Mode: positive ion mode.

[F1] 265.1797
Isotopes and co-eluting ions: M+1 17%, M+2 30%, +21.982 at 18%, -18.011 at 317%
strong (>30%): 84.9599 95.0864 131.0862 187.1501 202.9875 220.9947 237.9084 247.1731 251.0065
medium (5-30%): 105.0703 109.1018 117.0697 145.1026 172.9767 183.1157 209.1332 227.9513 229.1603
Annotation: Best ion formula, uncertain: C16H25O3+. Observed at 608 s. CE 32.

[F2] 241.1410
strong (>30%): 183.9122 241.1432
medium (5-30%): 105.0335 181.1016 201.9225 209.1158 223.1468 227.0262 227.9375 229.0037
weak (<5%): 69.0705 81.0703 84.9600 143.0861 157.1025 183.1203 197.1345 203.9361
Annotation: Losses from the precursor: CH4O to 209.1158. Small ions: 69.0705 C5H9+. The spectrum may be mixed. Observed at 610 s. CE 32.

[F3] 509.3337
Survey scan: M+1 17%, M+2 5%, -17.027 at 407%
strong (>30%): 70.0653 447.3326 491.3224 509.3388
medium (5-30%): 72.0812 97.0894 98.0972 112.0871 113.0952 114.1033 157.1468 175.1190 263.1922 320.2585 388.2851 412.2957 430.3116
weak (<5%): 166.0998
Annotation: Losses from the precursor: H2O to 491.3224. Small ions: 112.0871 C5H10N3+, 72.0812 C4H10N+, 70.0653 C4H8N+. Candidate ion formulas, none certain: C26H45N4O6+ 0.42. Observed at 609 s. CE 32.

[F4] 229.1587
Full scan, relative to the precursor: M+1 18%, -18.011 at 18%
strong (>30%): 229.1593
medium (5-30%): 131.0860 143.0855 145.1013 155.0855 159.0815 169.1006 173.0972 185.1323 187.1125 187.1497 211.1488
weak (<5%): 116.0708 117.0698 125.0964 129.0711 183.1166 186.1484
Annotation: Losses from the precursor: H2O to 211.1488, C3H6 to 187.1125, C2H6O to 183.1166, C4H8 to 173.0972. Small ions: 155.0855 C12H11+, 145.1013 C11H13+, 143.0855 C11H11+, 131.0860 C10H11+, 125.0964 C8H13O+, 117.0698 C9H9+. Observed at 605 s. CE 32.

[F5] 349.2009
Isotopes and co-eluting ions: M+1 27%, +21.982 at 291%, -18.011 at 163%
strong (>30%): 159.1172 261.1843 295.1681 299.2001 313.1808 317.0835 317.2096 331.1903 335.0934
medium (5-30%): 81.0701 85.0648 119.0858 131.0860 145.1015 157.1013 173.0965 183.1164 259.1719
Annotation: Ion C20H29O5+, likely [M+H]+ of C20H28O5; structure open. Estimated probability 0.72. Observed at 605 s. CE 32.
Assigned peaks: m/z 81.0701 C6H9+ | m/z 85.0648 C5H9O+ | m/z 119.0858 C9H11+ | m/z 131.0860 C10H11+ | m/z 145.1015 C11H13+ | m/z 157.1013 C12H13+ | m/z 159.1172 C12H15+ | m/z 173.0965 C12H13O+ | m/z 183.1164 C14H15+ | m/z 261.1843 C17H25O2+ (C3H4O3 lost) | m/z 313.1808 C20H25O3+ (2 H2O lost) | m/z 331.1903 C20H27O4+ (H2O lost)

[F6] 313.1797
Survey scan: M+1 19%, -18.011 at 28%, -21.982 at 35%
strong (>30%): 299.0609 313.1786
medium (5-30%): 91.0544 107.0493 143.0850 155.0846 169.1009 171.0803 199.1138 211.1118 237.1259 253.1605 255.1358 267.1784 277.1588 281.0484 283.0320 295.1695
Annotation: Losses from the precursor: H2O to 295.1695, 2 H2O to 277.1588. Small ions: 169.1009 C13H13+, 107.0493 C7H7O+, 91.0544 C7H7+. Observed at 606 s. CE 32.

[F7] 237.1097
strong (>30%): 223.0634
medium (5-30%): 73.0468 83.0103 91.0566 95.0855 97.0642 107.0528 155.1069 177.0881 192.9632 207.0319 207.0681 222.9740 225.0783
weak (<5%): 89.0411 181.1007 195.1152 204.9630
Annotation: Likely siloxane background ion. Estimated probability 0.95. The spectrum may be mixed. Observed at 609 s. CE 32.

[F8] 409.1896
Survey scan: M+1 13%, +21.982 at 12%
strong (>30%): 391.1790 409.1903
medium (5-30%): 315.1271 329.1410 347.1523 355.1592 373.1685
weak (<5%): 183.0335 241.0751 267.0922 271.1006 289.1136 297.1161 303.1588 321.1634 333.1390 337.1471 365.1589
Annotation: Likely metal adduct ion. Estimated probability 0.63. Observed at 606 s. CE 32.

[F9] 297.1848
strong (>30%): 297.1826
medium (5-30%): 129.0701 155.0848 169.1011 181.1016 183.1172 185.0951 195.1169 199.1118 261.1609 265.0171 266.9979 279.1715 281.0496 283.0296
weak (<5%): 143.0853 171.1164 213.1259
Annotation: Small ions: 171.1164 C13H15+, 169.1011 C13H13+, 143.0853 C11H11+, 129.0701 C10H9+. The spectrum may be mixed. Observed at 607 s. CE 32.

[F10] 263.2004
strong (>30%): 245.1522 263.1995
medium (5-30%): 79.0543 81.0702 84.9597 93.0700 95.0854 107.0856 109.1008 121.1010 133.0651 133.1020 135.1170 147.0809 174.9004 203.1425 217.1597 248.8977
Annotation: Best ion formula, uncertain: C17H27O2+. Estimated probability 0.89. The spectrum may be mixed. Observed at 607 s. CE 32.
Assigned peaks: m/z 79.0543 C6H7+ | m/z 81.0702 C6H9+ | m/z 93.0700 C7H9+ | m/z 95.0854 C7H11+ | m/z 107.0856 C8H11+ | m/z 109.1008 C8H13+ | m/z 121.1010 C9H13+ | m/z 133.0651 C9H9O+ | m/z 133.1020 C10H13+ | m/z 135.1170 C10H15+ | m/z 147.0809 C10H11O+ | m/z 203.1425 C14H19O+ (C3H8O lost) | m/z 217.1597 C15H21O+ (C2H6O lost) | m/z 263.1995 C17H27O2+ (precursor)

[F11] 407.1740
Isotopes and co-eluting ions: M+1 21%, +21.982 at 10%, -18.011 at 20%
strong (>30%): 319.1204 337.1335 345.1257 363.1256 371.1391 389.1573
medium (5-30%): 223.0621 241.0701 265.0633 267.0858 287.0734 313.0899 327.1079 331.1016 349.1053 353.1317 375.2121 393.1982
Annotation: Probably not a sample metabolite as such: iron adduct ion, FeC18H34NO4Na+. Estimated probability 0.61. Observed at 607 s. CE 32.

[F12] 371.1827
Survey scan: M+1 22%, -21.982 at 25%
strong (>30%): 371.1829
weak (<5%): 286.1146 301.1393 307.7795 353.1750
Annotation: Best ion formula, uncertain: C20H28NaO5+. This scan alone may not settle the call. Observed at 609 s. CE 32.

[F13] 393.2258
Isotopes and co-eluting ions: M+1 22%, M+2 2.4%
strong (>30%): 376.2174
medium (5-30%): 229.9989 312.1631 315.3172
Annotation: Composition C20H34NaO6+; not identified further. This scan alone may not settle the call. Some main peaks are unassigned, so the spectrum may be mixed. Observed at 605 s. CE 32.

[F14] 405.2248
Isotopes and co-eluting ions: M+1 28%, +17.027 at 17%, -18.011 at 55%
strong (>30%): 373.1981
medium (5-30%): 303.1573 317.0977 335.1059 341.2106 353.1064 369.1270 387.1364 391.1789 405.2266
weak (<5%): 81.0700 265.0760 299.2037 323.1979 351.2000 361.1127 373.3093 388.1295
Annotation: Best ion formula, uncertain: C21H34NaO6+. Estimated probability 0.64. Observed at 610 s. CE 32.
Assigned peaks: m/z 303.1573 C16H24NaO4+ | m/z 373.1981 C20H30NaO5+ (CH4O lost) | m/z 405.2266 C21H34NaO6+ (precursor)

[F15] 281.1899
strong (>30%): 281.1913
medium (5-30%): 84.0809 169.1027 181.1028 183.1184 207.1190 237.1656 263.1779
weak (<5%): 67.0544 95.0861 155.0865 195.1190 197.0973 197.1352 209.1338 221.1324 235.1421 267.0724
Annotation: Small ions: 95.0861 C7H11+, 67.0544 C5H7+. The spectrum may be mixed. Observed at 609 s. CE 32.

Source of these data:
MS platform: Thermo Q Exactive HF-X Orbitrap
Run type: pooled QC
Run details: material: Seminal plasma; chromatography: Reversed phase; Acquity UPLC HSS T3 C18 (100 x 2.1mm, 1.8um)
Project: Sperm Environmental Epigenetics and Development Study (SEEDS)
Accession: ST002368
